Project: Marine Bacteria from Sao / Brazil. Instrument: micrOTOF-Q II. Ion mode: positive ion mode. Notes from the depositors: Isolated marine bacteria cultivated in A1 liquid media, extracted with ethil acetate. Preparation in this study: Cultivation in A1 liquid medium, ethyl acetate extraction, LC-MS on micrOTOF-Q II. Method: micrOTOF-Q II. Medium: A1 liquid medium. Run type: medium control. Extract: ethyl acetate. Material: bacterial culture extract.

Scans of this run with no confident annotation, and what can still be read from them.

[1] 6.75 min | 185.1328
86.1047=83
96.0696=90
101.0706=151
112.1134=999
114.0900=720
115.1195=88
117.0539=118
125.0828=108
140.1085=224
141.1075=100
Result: Losses from the precursor: CH3NO to 140.1085. No formula scored well. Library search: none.

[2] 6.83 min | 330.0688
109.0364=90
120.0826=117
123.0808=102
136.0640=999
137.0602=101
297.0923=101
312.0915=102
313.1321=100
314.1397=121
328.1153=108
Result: No formula scored well. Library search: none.

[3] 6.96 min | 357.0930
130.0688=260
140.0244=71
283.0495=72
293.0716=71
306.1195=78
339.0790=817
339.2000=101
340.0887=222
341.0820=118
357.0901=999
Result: Losses from the precursor: H2O to 339.0790. Ranked ion formulas (unconfirmed): C18H17N2O4S+ 0.69. If right, neutral C18H16N2O4S, [M+H]+. If C18H17N2O4S+: assigned ions: 339.0790 C18H15N2O3S+, 293.0716 C17H13N2OS+, 283.0495 C15H11N2O2S+. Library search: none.

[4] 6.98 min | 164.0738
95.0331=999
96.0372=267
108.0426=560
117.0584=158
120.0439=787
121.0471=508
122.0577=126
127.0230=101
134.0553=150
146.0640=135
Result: Likely formula C9H9NO2 ([M+H]+, ion C9H10NO2+). Much of the strong signal is not assigned to this ion.

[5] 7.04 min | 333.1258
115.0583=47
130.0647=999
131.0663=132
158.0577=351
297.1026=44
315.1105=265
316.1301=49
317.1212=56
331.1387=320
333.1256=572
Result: Losses from the precursor: H2O to 315.1105. Fragments with one fitting formula: 130.0647 C9H8N+. No formula scored well. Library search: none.

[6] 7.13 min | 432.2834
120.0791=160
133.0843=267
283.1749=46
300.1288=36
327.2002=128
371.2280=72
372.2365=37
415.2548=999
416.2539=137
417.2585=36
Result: [M+NH4]+ of C18H38O10, probably Nonaethylene glycol, OCCOCCOCCOCCOCCOCCOCCOCCOCCO.
Peak formulas, by exact mass: 415.2548: C18H39O10+ (loss of NH3); 371.2280: C16H35O9+ (loss of C2H7NO); 327.2002: C14H31O8+; 283.1749: C12H27O7+; 133.0843: C6H13O3+
Possible structures for C18H38O10 [M+NH4]+ (probability): Nonaethylene glycol, OCCOCCOCCOCCOCCOCCOCCOCCOCCO, p=0.82; other, p=0.18

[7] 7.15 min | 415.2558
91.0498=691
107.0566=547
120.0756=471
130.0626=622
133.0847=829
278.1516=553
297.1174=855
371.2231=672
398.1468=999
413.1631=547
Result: Ion formula C18H39O10+; adduct and structure open. This ion alone may not settle the call. Much of the strong signal is not assigned to this ion.

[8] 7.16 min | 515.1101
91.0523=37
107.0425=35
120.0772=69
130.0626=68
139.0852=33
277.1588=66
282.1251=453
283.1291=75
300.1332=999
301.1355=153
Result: Ranked ion formulas (unconfirmed): C19H23N4O11S+ 0.30. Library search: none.
